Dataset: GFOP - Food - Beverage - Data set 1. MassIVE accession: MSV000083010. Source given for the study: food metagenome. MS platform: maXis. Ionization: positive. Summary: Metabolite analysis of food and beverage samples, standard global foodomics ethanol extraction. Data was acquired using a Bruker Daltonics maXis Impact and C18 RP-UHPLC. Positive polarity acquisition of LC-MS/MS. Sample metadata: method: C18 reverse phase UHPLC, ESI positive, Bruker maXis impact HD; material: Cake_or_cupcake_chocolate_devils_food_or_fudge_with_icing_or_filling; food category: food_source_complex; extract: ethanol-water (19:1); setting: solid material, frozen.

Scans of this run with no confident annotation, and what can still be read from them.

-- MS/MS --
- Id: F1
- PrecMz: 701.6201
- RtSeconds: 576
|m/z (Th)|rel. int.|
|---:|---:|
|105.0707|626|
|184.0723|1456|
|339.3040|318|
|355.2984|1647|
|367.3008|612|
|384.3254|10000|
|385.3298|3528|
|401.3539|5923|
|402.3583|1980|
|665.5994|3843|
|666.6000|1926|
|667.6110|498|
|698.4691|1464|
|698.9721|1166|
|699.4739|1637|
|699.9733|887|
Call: Ion formula probably C44H81N2O4+. Estimated probability 0.67.
Peak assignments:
m/z 105.0707 C8H9+
m/z 367.3008 C26H39O+
m/z 384.3254 C26H42NO+
m/z 401.3539 C26H45N2O+
m/z 665.5994 C44H77N2O2+ (2 H2O lost)
Structure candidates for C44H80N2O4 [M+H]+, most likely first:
CCCCCCC(O)CCCCCCCCCCC(=O)NCc1cccc(CNC(=O)CCCCCCCCCCC(O)CCCCCC)c1 28%
CCCCCCC(O)CCCCCCCCCCC(=O)NCc1ccc(CNC(=O)CCCCCCCCCCC(O)CCCCCC)cc1 17%
CCCCCCCC(O)CCCCCCCCCC(=O)NCc1cccc(CNC(=O)CCCCCCCCCC(O)CCCCCCC)c1 3%
other 52%

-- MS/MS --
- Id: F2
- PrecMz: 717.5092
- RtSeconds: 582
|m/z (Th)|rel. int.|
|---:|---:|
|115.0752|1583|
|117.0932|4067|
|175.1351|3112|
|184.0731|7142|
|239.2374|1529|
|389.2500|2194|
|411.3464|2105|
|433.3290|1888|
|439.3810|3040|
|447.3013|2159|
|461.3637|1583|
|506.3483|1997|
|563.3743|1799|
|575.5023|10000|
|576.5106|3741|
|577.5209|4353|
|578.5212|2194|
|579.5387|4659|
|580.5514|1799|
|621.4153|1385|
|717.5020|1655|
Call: Tentative formulas, best first: C38H73N2O8S+ (86% of fragment height). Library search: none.

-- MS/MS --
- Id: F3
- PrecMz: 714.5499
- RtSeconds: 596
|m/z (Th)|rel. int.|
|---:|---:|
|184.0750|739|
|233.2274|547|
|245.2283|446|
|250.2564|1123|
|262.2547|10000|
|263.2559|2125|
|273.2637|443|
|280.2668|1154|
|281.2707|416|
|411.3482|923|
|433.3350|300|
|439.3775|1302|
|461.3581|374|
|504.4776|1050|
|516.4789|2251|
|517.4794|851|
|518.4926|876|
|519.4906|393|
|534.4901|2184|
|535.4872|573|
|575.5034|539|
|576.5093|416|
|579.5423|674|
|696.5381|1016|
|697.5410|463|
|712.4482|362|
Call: Tentatively the lipid HexCer 34:2;O3 (C40H75NO9, [M+H]+). Estimated probability 0.51.
Peak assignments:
m/z 233.2274 C17H29+
m/z 262.2547 C18H32N+
m/z 411.3482 C25H47O4+
m/z 439.3775 C27H51O4+
m/z 504.4776 C33H62NO2+
m/z 516.4789 C34H62NO2+
m/z 518.4926 C34H64NO2+
m/z 534.4901 C34H64NO3+
m/z 535.4872 C38H63O+
m/z 575.5034 C37H67O4+

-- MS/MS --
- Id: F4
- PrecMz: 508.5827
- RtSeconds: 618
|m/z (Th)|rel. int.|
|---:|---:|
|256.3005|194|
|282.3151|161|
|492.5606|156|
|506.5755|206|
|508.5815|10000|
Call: Ion formula probably C35H74N+.

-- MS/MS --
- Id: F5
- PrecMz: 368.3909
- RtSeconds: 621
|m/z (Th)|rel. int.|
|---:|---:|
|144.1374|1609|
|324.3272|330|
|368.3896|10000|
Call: Ion formula C24H50NO+; adduct and structure open. A better scan would help confirm this.

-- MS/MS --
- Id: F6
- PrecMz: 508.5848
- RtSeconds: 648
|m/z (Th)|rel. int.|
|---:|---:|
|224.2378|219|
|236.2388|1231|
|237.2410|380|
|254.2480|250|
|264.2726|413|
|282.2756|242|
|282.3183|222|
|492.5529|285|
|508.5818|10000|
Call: Ion formula probably C35H74N+. A better scan would help confirm this.

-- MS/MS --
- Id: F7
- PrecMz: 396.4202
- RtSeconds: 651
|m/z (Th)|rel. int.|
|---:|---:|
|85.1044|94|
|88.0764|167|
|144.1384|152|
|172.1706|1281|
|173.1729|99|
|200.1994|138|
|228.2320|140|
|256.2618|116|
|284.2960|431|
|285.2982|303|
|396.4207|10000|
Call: [M+H]+ of C26H53NO; a weak lead is N-octyloctadecanamide, CCCCCCCCCCCCCCCCCC(=O)NCCCCCCCC or something close to it. Class: Fatty Acyls. Estimated probability 0.52.
Peak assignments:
m/z 88.0764 C4H10NO+
m/z 144.1384 C8H18NO+
m/z 172.1706 C10H22NO+
m/z 228.2320 C14H30NO+
m/z 284.2960 C18H38NO+
m/z 396.4207 precursor
Structure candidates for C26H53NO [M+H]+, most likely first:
N-octyloctadecanamide, CCCCCCCCCCCCCCCCCC(=O)NCCCCCCCC 13%
N-hexadecyldecanamide, CCCCCCCCCCCCCCCCNC(=O)CCCCCCCCC 12%
16-methyl-N-octylheptadecanamide, CCCCCCCCNC(=O)CCCCCCCCCCCCCCC(C)C 7%
N,N-dioctyldecanamide, CCCCCCCCCC(=O)N(CCCCCCCC)CCCCCCCC 4%
other 64%

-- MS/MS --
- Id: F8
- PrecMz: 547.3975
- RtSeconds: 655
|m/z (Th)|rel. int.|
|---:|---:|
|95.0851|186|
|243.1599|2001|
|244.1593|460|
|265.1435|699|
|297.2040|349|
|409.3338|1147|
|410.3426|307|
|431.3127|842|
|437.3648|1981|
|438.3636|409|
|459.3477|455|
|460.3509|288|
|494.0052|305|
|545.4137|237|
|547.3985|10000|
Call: Ion formula probably C31H56NaO6+.
Peak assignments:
m/z 95.0851 C7H11+
m/z 243.1599 C13H23O4+
m/z 265.1435 C15H21O4+
m/z 297.2040 C15H30NaO4+
m/z 409.3338 C25H45O4+
m/z 431.3127 C25H44NaO4+
m/z 437.3648 C27H49O4+
m/z 459.3477 C29H47O4+ (C2H9NaO2 lost)
m/z 547.3985 precursor

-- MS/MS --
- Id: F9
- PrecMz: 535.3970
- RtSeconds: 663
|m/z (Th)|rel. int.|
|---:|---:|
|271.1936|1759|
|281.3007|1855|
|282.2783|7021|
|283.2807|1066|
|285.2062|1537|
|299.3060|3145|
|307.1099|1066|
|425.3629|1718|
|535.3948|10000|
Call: Tentative formulas, best first: C27H55N2O8+ (71% of fragment height). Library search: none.

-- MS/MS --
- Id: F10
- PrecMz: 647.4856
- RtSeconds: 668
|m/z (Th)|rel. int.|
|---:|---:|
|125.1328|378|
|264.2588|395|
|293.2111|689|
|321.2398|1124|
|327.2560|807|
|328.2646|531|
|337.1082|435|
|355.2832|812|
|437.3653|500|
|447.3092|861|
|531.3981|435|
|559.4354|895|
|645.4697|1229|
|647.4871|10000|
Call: Ion formula probably C37H68NaO7+. Estimated probability 0.59.
Peak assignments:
m/z 125.1328 C9H17+
m/z 293.2111 C18H29O3+
m/z 321.2398 C18H34NaO3+
m/z 355.2832 C19H40NaO4+
m/z 437.3653 C27H49O4+
m/z 447.3092 C25H44NaO5+
m/z 647.4871 precursor

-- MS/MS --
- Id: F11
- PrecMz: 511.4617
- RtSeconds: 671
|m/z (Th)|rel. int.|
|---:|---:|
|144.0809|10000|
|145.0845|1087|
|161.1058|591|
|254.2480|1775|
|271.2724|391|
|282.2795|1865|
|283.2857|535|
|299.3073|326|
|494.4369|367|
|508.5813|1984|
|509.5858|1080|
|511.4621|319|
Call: [M+H]+ of C34H58N2O; probably tryptamine-C24:0, CCCCCCCCCCCCCCCCCCCCCCCC(=O)NCCc1c[nH]c2ccccc12 or a near isomer. Class: Indoles and derivatives. Estimated probability 0.72.
Peak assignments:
m/z 144.0809 C10H10N+
m/z 254.2480 C16H32NO+
m/z 282.2795 C18H36NO+
m/z 511.4621 precursor
Structure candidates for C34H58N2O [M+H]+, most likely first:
tryptamine-C24:0, CCCCCCCCCCCCCCCCCCCCCCCC(=O)NCCc1c[nH]c2ccccc12 72%
other 28%

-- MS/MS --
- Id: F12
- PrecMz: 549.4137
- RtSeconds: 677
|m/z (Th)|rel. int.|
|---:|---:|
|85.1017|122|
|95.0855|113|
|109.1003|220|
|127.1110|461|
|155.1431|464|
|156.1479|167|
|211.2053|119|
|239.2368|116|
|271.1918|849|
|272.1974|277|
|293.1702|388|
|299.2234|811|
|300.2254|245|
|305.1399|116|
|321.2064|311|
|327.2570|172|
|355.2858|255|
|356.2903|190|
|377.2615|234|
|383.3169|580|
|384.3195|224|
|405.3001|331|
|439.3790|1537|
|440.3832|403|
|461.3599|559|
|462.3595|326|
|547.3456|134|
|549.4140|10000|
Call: Ion C31H58NaO6+, likely [M+Na]+ of C31H58O6; structure open. Class: Glycerolipids. A better scan would help confirm this. Estimated probability 0.93.
Peak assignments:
m/z 85.1017 C6H13+
m/z 95.0855 C7H11+
m/z 155.1431 C10H19O+
m/z 211.2053 C14H27O+
m/z 239.2368 C16H31O+
m/z 271.1918 C15H27O4+
m/z 299.2234 C17H31O4+
m/z 355.2858 C21H39O4+
m/z 383.3169 C23H43O4+
m/z 405.3001 C23H42NaO4+
m/z 439.3790 C27H51O4+
m/z 461.3599 C27H50NaO4+ (C4H8O2 lost)
m/z 549.4140 precursor

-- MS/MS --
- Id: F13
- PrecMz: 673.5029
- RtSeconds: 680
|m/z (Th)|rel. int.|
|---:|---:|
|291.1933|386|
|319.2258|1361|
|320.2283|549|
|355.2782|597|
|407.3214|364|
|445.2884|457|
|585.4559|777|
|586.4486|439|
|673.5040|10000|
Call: Ion formula probably C39H70NaO7+. A better scan would help confirm this.

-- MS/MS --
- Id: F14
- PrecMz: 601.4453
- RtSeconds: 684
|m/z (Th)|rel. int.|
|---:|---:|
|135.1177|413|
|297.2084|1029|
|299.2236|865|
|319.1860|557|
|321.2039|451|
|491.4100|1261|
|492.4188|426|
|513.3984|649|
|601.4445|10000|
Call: Ion formula probably C35H62NaO6+.
Peak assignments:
m/z 135.1177 C10H15+
m/z 299.2236 C17H31O4+
m/z 321.2039 C17H30NaO4+
m/z 492.4188 C31H56O4+•
m/z 601.4445 precursor

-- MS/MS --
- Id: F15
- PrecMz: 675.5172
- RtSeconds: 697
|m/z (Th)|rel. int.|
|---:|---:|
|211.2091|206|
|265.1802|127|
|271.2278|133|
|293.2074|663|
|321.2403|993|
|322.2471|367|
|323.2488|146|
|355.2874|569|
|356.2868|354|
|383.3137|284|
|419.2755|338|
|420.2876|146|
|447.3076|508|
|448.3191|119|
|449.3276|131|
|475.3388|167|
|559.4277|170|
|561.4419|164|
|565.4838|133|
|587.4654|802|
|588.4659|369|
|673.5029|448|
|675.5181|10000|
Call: Ion formula probably C39H72NaO7+.
